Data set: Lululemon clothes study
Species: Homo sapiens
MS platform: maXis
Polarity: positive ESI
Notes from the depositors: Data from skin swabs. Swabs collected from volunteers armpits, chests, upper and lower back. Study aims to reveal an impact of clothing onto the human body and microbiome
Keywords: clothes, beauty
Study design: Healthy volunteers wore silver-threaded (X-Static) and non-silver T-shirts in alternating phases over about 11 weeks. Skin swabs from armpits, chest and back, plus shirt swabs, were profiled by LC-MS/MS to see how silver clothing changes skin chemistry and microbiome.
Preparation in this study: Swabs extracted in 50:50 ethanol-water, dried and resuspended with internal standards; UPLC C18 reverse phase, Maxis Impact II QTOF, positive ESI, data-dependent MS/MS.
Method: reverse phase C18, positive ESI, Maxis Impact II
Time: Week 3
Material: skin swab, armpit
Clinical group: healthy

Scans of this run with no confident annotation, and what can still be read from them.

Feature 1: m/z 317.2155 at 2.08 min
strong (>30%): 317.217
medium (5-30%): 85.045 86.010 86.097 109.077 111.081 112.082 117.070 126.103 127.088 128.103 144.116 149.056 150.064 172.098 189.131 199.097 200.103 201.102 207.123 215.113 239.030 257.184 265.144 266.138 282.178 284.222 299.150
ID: Losses from the precursor: H2O + NH3 to 282.178. Fragments with one fitting formula: 127.088 C6H11N2O+, 109.077 C6H9N2+, 86.097 C5H12N+.

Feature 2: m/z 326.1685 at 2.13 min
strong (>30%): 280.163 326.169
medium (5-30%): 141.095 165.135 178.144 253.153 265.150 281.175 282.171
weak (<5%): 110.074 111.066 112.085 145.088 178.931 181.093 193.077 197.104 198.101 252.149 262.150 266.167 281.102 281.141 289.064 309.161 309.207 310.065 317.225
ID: Losses from the precursor: CH2O2 to 280.163, CH2O2 + H2O to 262.150. Ion C15H24N3O5+, likely [M+H]+ of C15H23N3O5; structure open. A better scan would help confirm this. Confidence 0.76.
Candidates for C15H23N3O5 [M+H]+, with the chance of each: 14% O=C(O)CCCCCCCC(=O)NC(Cc1cnc[nH]1)C(=O)O (in silico) | 86% something else

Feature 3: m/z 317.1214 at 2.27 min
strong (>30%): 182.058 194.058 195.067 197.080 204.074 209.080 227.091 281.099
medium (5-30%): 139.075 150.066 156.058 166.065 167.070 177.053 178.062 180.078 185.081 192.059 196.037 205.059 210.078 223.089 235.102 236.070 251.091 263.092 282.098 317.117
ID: Losses from the precursor: 2 H2O to 281.099, 3 H2O to 263.092, C5H8O4 to 185.081. Tentative composition C14H21O8+. A better scan would help confirm this. Confidence 0.80.

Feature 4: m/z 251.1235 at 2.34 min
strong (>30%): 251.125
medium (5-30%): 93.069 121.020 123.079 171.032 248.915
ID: Tentative composition C12H20NaO4+. This ion alone may not settle the call.

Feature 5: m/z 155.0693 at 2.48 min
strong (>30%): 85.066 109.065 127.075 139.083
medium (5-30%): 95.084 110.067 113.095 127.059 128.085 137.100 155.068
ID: Losses from the precursor: CO to 127.075, CH2O2 to 109.065. Assigned ions: 127.075 C7H11O2+, 109.065 C7H9O+, 85.066 C5H9O+. Tentative composition C8H11O3+. Confidence 0.84.
Candidates for C8H10O3 [M+H]+, with the chance of each: 12% 1-methyl-8-oxabicyclo[3.2.1]octane-2,4-dione, CC12CCC(O1)C(=O)CC2=O | 4% 3-ethyl-4-ethylideneoxolane-2,5-dione, CC=C1C(=O)OC(=O)C1CC | 3% 3-acetylhex-3-ene-2,5-dione, CC(=O)C=C(C(C)=O)C(C)=O | 81% something else

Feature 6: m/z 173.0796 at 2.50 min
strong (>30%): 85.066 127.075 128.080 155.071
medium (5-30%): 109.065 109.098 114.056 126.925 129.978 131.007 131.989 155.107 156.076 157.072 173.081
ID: Losses from the precursor: CH2O2 to 127.075, CH2O2 + H2O to 109.065. Ion C8H13O4+, likely [M+H]+ of C8H12O4; structure open. A better scan would help confirm this. Confidence 0.86.

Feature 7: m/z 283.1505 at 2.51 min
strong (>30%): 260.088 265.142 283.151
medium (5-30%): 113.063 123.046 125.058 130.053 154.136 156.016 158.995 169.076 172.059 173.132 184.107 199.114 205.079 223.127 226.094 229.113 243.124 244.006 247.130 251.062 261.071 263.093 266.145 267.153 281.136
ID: Losses from the precursor: H2O to 265.142, 2 H2O to 247.130. Tentative composition C15H23O5+. A better scan would help confirm this.

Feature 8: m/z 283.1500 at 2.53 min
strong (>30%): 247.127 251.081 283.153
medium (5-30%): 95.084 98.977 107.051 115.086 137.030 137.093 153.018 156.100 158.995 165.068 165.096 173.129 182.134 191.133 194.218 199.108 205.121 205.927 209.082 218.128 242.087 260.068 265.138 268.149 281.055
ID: Losses from the precursor: H2O to 265.138, C6H10O4 to 137.093. Fragments with one fitting formula: 115.086 C5H11N2O+.

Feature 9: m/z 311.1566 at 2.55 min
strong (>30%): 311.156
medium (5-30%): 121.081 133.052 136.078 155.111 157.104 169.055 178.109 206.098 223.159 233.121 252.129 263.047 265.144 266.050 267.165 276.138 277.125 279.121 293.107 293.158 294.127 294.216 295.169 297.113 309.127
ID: Losses from the precursor: CO2 to 267.165. Tentative composition C13H24N2NaO5+. This ion alone may not settle the call. Some main peaks are unassigned, so the spectrum may be mixed.

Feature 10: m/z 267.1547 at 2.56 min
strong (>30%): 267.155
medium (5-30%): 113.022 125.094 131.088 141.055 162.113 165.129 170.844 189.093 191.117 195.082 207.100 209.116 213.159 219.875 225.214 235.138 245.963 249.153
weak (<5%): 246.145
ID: Tentative composition C13H24NaO4+. A better scan would help confirm this.

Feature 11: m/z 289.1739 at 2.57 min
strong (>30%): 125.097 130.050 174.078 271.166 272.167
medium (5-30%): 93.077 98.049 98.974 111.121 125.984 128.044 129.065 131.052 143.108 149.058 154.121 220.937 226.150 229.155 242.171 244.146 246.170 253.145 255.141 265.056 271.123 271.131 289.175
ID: Losses from the precursor: H2O to 271.166, HNCO to 246.170, C2H4O2 to 229.155. Composition C13H25N2O5+; not identified further. A better scan would help confirm this. Some main peaks are unassigned, so the spectrum may be mixed.

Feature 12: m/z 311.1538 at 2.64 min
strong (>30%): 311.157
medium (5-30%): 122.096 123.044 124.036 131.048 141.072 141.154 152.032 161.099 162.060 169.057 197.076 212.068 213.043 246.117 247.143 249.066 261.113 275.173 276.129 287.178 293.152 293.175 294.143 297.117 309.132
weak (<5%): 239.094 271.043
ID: Composition C13H24N2NaO5+; not identified further. This ion alone may not settle the call.

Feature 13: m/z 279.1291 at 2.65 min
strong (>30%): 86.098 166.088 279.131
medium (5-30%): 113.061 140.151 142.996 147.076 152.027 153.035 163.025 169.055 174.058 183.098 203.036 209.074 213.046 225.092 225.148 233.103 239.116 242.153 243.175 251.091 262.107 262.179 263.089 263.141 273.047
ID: Ion C12H20N2NaO4+, likely [M+Na]+ of C12H20N2O4; structure open. Class: Carboxylic acids and derivatives. This ion alone may not settle the call. Confidence 0.73.

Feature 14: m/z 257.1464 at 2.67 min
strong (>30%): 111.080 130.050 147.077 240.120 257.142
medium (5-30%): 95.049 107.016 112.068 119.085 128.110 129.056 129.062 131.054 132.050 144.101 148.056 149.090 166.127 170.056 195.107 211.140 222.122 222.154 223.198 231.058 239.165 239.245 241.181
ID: Losses from the precursor: NH3 to 240.120, CH2O2 to 211.140.

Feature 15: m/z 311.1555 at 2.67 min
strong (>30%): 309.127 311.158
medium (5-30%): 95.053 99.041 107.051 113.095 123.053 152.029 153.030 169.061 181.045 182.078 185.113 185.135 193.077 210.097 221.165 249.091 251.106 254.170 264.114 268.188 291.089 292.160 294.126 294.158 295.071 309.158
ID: Composition C13H24N2NaO5+; not identified further. This ion alone may not settle the call.
